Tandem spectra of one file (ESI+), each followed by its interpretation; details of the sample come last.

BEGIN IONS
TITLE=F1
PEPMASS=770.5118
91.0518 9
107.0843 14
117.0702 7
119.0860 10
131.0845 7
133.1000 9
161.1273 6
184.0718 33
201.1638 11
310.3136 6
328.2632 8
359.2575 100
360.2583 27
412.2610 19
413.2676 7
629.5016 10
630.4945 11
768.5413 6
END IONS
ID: Tentative composition C45H73NO7P+. A better scan would help confirm this. Confidence 0.60. Elutes at 10.0 min.

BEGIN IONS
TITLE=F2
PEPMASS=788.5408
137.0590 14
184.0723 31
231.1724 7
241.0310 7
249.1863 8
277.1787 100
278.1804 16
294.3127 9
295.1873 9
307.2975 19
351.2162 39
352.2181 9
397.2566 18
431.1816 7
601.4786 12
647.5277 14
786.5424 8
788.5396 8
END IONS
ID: Main product ions: 601.4786 C38H65O5+, 397.2566 C22H37O6+, 307.2975 C21H39O+, 295.1873 C17H27O4+, 277.1787 C17H25O3+, 137.0590 C8H9O2+. Tentative composition C42H79NO10P+. Confidence 0.54. Elutes at 10.0 min.

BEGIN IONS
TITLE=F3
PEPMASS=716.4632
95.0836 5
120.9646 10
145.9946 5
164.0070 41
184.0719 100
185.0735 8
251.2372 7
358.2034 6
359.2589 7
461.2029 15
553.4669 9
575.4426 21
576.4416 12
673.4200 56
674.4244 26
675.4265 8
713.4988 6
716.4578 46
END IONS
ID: Neutral losses: C2H8NO4P to 575.4426. Tentative composition C39H68NNaO7P+. Class: Glycerophospholipids. Another ion of the same compound would help confirm this. Confidence 0.88. Elutes at 10.0 min.

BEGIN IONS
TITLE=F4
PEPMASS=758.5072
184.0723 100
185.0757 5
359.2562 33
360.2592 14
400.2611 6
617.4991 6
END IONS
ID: Tentative composition C44H73NO7P+. Confidence 0.81. Elutes at 10.1 min.

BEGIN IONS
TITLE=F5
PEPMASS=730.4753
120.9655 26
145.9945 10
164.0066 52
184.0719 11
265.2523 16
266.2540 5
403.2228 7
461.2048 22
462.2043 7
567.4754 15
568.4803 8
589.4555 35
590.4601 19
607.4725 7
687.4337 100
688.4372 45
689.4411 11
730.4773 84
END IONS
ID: Neutral losses: C2H8NO4P to 589.4555. Main product ions: 687.4337 C38H65NaO7P+, 567.4754 C38H63O3+, 461.2048 C23H35NaO6P+, 403.2228 C20H36O6P+, 265.2523 C18H33O+, 164.0066 C2H8NNaO4P+. Tentative composition C40H70NNaO7P+. Class: Glycerophospholipids. Confidence 0.89. Elutes at 10.3 min.

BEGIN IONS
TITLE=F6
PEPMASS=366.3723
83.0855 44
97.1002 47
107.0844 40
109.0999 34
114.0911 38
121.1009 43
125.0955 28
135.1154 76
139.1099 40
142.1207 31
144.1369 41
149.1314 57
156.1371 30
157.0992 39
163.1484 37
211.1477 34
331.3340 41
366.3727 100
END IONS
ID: Neutral losses: H2O + NH3 to 331.3340. Fragment formulas: 149.1314 C11H17+, 135.1154 C10H15+. A weak lead: FA 24:1 amide, C24H47NO, [M+H]+. Confidence 0.52. Elutes at 10.3 min.

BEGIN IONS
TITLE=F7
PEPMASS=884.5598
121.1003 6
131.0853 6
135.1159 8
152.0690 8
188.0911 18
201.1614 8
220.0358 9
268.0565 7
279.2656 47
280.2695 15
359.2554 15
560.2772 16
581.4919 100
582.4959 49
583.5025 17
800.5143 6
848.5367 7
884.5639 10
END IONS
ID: Assigned ions: 583.5025 C39H67O3+, 581.4919 C39H65O3+, 560.2772 C23H47NO12P+, 359.2554 C23H35O3+, 279.2656 C19H35O+, 188.0911 C8H14NO4+. Ion C47H83NO12P+, likely [M+H]+ of C47H82NO12P; structure open. Confidence 0.78. Elutes at 10.3 min.
Chance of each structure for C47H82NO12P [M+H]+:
  CCC=CCC=CCC=CCC=CCC=CCCCC(=O)OC(COC=CCCCCCCCCCCCCCC)COP(=O)(O)OCCNCC1(O)OCC(O)C(O)C1O (in silico), p=17%
  none of these, p=83%

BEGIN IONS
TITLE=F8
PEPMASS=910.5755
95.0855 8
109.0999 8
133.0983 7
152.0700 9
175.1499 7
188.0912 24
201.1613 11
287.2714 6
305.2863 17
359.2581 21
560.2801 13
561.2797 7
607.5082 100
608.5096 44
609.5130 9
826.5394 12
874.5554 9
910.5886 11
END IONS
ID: By mass alone: 95.0855 C7H11+. Elutes at 10.4 min.

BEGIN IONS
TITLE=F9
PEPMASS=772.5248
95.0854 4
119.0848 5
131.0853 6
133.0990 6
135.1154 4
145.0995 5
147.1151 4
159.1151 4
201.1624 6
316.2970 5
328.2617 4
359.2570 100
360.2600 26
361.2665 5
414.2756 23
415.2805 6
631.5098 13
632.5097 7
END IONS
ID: Neutral losses: C2H8NO4P to 631.5098. Probably PE O-40:9, C45H74NO7P, as [M+H]+. Confidence 0.70. Elutes at 10.4 min.

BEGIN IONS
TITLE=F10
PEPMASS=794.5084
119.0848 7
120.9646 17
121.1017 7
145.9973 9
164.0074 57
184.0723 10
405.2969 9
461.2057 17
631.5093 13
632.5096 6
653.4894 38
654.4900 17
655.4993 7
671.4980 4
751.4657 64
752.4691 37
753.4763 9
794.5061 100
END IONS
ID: Neutral losses: C2H8NO4P to 653.4894. Tentative composition C45H74NNaO7P+. Class: Glycerophospholipids. Another ion of the same compound would help confirm this. Confidence 0.83. Elutes at 10.4 min.

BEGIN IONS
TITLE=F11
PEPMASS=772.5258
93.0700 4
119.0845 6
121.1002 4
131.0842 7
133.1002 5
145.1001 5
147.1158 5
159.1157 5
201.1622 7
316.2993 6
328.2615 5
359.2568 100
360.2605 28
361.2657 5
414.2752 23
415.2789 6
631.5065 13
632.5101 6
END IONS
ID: Neutral losses: C2H8NO4P to 631.5065. Peaks explained: 632.5101 C39H71NO3P+, 359.2568 C23H35O3+, 201.1622 C15H21+, 131.0842 C10H11+. Probably PE O-40:9, C45H74NO7P, as [M+H]+. Confidence 0.70. Elutes at 10.4 min.

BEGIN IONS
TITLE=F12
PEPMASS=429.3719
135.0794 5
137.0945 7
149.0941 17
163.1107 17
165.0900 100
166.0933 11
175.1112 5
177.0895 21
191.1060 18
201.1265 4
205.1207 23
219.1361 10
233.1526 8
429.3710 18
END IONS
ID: Ion C29H49O2+, likely [M+H]+ of C29H48O2; structure open. Class: Prenol lipids. Confidence 0.73. Elutes at 10.6 min.
Chance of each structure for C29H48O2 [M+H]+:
  C=C(C)CCCC(C)CCCC(C)CCCC1(C)CCc2c(C)c(O)c(C)c(C)c2O1, p=30%
  C=C(C)C(CCC(C)CCCC(C)C)CCC1(C)CCc2c(C)c(O)c(C)c(C)c2O1, p=3%
  none of these, p=67%

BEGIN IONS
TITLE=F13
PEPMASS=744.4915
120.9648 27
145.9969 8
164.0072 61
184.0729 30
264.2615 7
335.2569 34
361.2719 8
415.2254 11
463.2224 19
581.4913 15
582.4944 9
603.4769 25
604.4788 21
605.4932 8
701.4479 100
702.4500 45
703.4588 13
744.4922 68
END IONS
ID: The ion is C41H72NNaO7P+. Class: Glycerophospholipids. A better scan would help confirm this. Confidence 0.96. Elutes at 10.8 min.

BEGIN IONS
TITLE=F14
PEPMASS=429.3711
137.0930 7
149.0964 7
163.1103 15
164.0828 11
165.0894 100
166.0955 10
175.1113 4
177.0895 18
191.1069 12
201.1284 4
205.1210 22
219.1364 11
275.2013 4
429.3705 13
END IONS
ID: Ion C29H49O2+, likely [M+H]+ of C29H48O2; structure open. Class: Prenol lipids. Confidence 0.73. Elutes at 11.1 min.
Chance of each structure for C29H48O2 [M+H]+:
  C=C(C)CCCC(C)CCCC(C)CCCC1(C)CCc2c(C)c(O)c(C)c(C)c2O1, p=30%
  C=C(C)C(CCC(C)CCCC(C)C)CCC1(C)CCc2c(C)c(O)c(C)c(C)c2O1, p=3%
  none of these, p=67%

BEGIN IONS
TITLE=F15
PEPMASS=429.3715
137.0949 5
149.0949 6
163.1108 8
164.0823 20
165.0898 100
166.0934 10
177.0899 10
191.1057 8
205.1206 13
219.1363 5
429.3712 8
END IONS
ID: Ion C29H49O2+, likely [M+H]+ of C29H48O2; structure open. Class: Prenol lipids. Confidence 0.74. Elutes at 11.1 min.
Chance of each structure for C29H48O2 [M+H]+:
  C=C(C)CCCC(C)CCCC(C)CCCC1(C)CCc2c(C)c(O)c(C)c(C)c2O1, p=30%
  C=C(C)C(CCC(C)CCCC(C)C)CCC1(C)CCc2c(C)c(O)c(C)c(C)c2O1, p=3%
  none of these, p=67%

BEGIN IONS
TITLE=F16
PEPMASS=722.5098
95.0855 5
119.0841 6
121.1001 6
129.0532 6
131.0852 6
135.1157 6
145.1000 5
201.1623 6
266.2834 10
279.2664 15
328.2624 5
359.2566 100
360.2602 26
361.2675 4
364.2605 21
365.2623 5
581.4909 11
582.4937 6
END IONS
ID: Neutral losses: C2H8NO4P to 581.4909. Fragment formulas: 359.2566 C23H35O3+, 279.2664 C19H35O+. A weak lead: PE O-36:6, C41H72NO7P, [M+H]+. Confidence 0.52. Elutes at 11.2 min.

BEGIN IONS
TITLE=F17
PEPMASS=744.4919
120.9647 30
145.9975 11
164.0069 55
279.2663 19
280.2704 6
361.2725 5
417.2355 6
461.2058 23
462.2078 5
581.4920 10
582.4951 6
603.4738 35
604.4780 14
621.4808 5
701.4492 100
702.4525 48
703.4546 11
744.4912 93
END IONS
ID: Neutral losses: C2H8NO4P to 603.4738. Fragments: 701.4492 C39H67NaO7P+, 581.4920 C39H65O3+, 461.2058 C23H35NaO6P+, 361.2725 C23H37O3+, 279.2663 C19H35O+, 164.0069 C2H8NNaO4P+. Ion C41H72NNaO7P+, likely [M+Na]+ of C41H72NO7P; structure open. Class: Glycerophospholipids. Confidence 0.97. Elutes at 11.2 min.

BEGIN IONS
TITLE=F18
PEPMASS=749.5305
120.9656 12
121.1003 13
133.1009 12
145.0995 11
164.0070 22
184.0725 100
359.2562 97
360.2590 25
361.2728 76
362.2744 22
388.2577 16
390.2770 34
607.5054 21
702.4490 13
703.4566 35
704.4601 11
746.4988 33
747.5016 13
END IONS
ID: By mass alone: 133.1009 C10H13+, 121.1003 C9H13+. Elutes at 11.3 min.

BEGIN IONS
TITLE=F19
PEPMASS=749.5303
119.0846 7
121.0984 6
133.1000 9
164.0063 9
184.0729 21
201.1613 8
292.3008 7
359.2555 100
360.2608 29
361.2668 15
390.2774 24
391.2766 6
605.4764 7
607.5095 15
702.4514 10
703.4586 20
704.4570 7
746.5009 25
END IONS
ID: By mass alone: 133.1000 C10H13+, 119.0846 C9H11+. Elutes at 11.4 min.

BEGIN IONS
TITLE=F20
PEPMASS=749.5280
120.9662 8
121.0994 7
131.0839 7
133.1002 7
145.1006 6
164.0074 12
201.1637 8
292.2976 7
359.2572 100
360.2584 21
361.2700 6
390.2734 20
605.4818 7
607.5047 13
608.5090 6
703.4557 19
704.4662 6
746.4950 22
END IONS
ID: By mass alone: 145.1006 C11H13+, 133.1002 C10H13+. Elutes at 11.5 min.

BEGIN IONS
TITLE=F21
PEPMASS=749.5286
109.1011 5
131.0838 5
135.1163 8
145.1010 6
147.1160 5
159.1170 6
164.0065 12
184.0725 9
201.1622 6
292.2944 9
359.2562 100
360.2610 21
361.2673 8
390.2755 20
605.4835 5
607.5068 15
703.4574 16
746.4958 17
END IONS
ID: By mass alone: 147.1160 C11H15+, 135.1163 C10H15+. Elutes at 11.5 min.

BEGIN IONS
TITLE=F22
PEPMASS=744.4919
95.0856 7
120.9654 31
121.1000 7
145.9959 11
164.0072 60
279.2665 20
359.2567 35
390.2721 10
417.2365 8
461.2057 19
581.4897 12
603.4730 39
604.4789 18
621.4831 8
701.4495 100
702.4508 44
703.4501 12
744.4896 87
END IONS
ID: Neutral losses: C2H8NO4P to 603.4730. Ion C41H72NNaO7P+, likely [M+Na]+ of C41H72NO7P; structure open. Class: Glycerophospholipids. Confidence 0.96. Elutes at 11.7 min.

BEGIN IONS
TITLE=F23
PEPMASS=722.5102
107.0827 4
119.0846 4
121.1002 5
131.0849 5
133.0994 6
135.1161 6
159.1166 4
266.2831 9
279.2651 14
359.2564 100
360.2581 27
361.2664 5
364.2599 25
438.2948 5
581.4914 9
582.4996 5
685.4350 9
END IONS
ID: Fragment formulas: 581.4914 C39H65O3+, 359.2564 C23H35O3+, 279.2651 C19H35O+, 266.2831 C18H36N+, 135.1161 C10H15+, 133.0994 C10H13+. A weak lead: PE O-36:6, C41H72NO7P, [M+H]+. Confidence 0.52. Elutes at 11.7 min.

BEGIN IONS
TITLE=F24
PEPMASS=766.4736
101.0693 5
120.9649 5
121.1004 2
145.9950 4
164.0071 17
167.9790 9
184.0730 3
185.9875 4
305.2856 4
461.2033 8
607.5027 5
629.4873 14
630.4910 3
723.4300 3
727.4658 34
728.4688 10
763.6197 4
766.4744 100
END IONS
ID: By mass alone: 121.1004 C9H13+, 101.0693 C4H9N2O+. Elutes at 11.7 min.

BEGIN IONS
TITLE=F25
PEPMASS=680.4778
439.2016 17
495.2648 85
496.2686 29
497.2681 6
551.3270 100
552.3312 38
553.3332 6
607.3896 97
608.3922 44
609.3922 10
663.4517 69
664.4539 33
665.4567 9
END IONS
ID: Neutral losses: NH3 to 663.4517. Assigned ions: 607.3896 C38H56O4P+, 551.3270 C34H48O4P+. Likely Tris(2,4-di-tert-butylphenyl)phosphate, CC(C)(C)c1ccc(OP(=O)(Oc2ccc(C(C)(C)C)cc2C(C)(C)C)Oc2ccc(C(C)(C)C)cc2C(C)(C)C)c(C(C)(C)C)c1 (C42H63O4P, [M+NH4]+). Class: Organic phosphoric acids and derivatives. Confidence 0.80. Elutes at 11.8 min.
Chance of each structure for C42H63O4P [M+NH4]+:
  Tris(2,4-di-tert-butylphenyl)phosphate, CC(C)(C)c1ccc(OP(=O)(Oc2ccc(C(C)(C)C)cc2C(C)(C)C)Oc2ccc(C(C)(C)C)cc2C(C)(C)C)c(C(C)(C)C)c1, p=80%
  none of these, p=20%

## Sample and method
Source given for the study: food metagenome
Acquired on: maXis
This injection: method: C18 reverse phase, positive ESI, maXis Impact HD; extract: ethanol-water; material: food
Project: GFOP - Food - Plate1-26;28
